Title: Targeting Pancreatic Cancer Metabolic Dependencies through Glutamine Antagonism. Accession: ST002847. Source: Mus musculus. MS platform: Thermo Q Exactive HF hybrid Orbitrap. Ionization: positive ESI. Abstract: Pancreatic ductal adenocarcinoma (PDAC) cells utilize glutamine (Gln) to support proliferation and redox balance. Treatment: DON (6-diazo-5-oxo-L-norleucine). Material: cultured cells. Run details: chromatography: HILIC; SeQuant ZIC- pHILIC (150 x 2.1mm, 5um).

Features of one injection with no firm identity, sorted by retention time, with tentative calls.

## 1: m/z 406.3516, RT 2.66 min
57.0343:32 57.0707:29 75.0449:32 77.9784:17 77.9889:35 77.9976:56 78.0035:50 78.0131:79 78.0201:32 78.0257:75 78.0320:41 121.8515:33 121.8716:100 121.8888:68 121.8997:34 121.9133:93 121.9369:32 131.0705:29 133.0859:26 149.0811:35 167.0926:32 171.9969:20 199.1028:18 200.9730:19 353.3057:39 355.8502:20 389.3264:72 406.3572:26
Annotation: Unassigned.

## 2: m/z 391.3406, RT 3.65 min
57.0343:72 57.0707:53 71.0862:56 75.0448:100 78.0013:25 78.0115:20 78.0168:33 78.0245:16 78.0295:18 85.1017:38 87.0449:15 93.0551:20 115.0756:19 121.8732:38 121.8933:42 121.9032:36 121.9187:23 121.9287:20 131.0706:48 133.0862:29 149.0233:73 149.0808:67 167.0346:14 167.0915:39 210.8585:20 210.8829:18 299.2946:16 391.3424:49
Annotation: Tentatively 3-(3-hexadecoxy-2-hydroxypropoxy)propane-1,2-diol, CCCCCCCCCCCCCCCCOCC(O)COCC(O)CO or a related isomer (C22H46O5, [M+H]+). Confidence 0.50.
Assigned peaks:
  m/z 57.0343 C3H5O+
  m/z 57.0707 C4H9+
  m/z 71.0862 C5H11+
  m/z 75.0448 C3H7O2+
  m/z 85.1017 C6H13+
  m/z 87.0449 C4H7O2+
  m/z 93.0551 C3H9O3+
  m/z 115.0756 C6H11O2+
  m/z 131.0706 C6H11O3+
  m/z 149.0808 C6H13O4+
  m/z 167.0915 C6H15O5+
  m/z 391.3424 precursor
Candidates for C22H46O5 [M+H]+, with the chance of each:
  0.34 3-(3-hexadecoxy-2-hydroxypropoxy)propane-1,2-diol, CCCCCCCCCCCCCCCCOCC(O)COCC(O)CO
  0.12 3-(2-hexadecoxy-3-hydroxypropoxy)propane-1,2-diol, CCCCCCCCCCCCCCCCOC(CO)COCC(O)CO
  0.07 3-(2-butoxy-3-dodecoxypropoxy)propane-1,2-diol, CCCCCCCCCCCCOCC(COCC(O)CO)OCCCC
  0.05 3-(1-butoxy-3-dodecoxypropan-2-yl)oxypropane-1,2-diol, CCCCCCCCCCCCOCC(COCCCC)OCC(O)CO
  0.42 none of these

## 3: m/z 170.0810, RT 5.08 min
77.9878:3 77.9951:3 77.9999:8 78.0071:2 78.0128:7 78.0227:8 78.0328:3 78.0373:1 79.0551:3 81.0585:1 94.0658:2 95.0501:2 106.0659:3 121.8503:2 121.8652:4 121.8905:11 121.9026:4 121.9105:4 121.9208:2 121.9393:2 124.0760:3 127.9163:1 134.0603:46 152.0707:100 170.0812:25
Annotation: Likely formula C8H11NO3 ([M+H]+, ion C8H12NO3+). This scan alone may not settle the call. Confidence 0.84.
Assigned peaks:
  m/z 134.0603 C8H8NO+
  m/z 152.0707 C8H10NO2+
  m/z 170.0812 precursor
Candidates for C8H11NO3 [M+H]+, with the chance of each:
  0.35 pyridoxine, Cc1ncc(CO)c(CO)c1O
  0.04 2,5-bis(hydroxymethyl)-4-methylpyridin-3-ol, Cc1c(CO)cnc(CO)c1O
  0.61 none of these

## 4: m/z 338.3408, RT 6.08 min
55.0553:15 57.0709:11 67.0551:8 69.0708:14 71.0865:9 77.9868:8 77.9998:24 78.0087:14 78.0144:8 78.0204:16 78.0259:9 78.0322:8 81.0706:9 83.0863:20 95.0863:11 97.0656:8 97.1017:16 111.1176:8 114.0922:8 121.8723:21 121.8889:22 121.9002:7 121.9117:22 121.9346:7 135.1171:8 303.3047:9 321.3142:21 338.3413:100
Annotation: Precursor loses H2O + NH3 to 303.3047.

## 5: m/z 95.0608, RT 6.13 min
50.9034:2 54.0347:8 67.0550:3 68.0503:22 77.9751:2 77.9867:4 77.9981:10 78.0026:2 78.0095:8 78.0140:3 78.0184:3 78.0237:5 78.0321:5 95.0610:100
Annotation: Ion formula C5H7N2+; adduct and structure open.

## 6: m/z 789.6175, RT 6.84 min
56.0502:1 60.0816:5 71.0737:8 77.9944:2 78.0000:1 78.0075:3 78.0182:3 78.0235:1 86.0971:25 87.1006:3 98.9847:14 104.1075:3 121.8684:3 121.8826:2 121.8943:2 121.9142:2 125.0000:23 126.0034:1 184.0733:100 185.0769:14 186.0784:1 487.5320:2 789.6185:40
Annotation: [M+H]+ of PC 36:1, C44H86NO8P. What was isolated is the M+1 isotope of that ion. Confidence 0.90.

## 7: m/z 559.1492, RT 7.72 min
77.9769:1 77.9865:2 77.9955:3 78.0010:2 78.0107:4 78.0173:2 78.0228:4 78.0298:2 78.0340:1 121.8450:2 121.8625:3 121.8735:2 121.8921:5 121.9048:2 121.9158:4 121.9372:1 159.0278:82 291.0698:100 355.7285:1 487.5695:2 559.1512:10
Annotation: Ion formula C20H24N8NaO10+; adduct and structure open. This scan alone may not settle the call. Confidence 0.94.

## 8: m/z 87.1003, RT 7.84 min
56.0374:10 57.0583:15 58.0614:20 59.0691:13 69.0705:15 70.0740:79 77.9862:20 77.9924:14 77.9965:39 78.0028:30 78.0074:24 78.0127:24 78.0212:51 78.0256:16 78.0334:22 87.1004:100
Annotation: Precursor loses NH3 to 70.0740, C2H4 to 59.0691.

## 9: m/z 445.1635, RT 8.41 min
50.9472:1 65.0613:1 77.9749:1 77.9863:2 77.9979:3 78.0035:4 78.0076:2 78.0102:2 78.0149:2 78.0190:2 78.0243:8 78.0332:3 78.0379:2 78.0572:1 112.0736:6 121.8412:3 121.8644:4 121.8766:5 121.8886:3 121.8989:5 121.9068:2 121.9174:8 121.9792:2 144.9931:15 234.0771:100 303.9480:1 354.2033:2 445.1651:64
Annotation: Best ion formula, uncertain: C14H34N2NaO8S2+.

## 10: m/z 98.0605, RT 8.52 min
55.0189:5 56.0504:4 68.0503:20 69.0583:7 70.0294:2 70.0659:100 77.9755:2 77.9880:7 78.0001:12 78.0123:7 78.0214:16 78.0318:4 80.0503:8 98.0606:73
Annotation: Precursor loses CO to 70.0659, CH2O to 68.0503.

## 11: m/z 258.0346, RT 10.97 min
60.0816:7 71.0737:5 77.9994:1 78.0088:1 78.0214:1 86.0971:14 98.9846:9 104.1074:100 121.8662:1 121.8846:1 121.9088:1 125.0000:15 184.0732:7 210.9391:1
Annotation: No annotation. The spectrum may be mixed.

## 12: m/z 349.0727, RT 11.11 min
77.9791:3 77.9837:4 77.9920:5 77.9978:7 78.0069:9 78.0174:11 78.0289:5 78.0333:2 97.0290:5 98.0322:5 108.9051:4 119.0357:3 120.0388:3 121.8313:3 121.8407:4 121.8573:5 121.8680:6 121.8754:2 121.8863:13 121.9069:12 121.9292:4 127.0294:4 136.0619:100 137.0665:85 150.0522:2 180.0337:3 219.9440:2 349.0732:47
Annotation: Ion formula C10H15N5O7P+; adduct and structure open. What was isolated is the M+1 isotope of that ion.

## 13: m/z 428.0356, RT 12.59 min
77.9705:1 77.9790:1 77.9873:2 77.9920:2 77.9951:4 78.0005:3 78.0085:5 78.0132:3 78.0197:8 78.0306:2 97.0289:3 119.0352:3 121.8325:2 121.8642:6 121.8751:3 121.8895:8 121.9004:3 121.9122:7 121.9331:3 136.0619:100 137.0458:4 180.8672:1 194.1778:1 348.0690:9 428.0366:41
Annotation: Tentatively Adenosine 3',5'-diphosphate, Nc1ncnc2c1ncn2C1OC(COP(=O)(O)O)C(OP(=O)(O)O)C1O or a related isomer (C10H15N5O10P2, [M+H]+). Confidence 0.68.
Assigned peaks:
  m/z 78.0085 C3N3+
  m/z 78.0197 CH4NO3+
  m/z 428.0366 precursor
Candidates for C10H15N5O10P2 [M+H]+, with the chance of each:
  0.11 Adenosine 5'-diphosphate, Nc1ncnc2c1ncn2C1OC(COP(=O)(O)OP(=O)(O)O)C(O)C1O
  0.07 Adenosine 3',5'-diphosphate, Nc1ncnc2c1ncn2C1OC(COP(=O)(O)O)C(OP(=O)(O)O)C1O
  0.06 adenosine-2'-5'-diphosphate, Nc1ncnc2c1ncn2C1OC(COP(=O)(O)O)C(O)C1OP(=O)(O)O
  0.05 Nc1ncnc2c1ncn2C1OC(CO)C(O)C1OP(=O)(O)OP(=O)(O)O
  0.04 Nc1ncnc2c1ncn2C1OC(C(O)P(=O)(O)OP(=O)(O)O)C(O)C1O
  0.67 none of these

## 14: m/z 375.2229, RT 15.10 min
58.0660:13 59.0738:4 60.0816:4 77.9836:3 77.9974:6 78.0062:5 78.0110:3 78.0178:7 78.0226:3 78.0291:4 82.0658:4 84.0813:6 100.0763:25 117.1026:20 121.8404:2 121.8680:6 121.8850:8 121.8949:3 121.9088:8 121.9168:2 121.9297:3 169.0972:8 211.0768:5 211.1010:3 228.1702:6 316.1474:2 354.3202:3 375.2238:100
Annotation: Ion formula C16H31N4O6+; adduct and structure open. This scan alone may not settle the call. Confidence 0.91.
Assigned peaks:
  m/z 58.0660 C3H8N+
  m/z 60.0816 C3H10N+
  m/z 77.9974 C4NO+
  m/z 78.0226 C4H2N2+•
  m/z 82.0658 C5H8N+
  m/z 84.0813 C5H10N+
  m/z 100.0763 C5H10NO+
  m/z 117.1026 C5H13N2O+
  m/z 169.0972 C8H13N2O2+
  m/z 211.1010 C14H13NO+•
  m/z 375.2238 precursor

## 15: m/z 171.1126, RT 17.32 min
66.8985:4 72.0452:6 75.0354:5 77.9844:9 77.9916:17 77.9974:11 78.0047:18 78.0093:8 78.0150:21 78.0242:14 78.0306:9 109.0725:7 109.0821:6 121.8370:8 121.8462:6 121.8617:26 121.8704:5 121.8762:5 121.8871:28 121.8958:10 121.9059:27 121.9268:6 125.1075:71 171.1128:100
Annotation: Ion formula C8H15N2O2+; adduct and structure open.
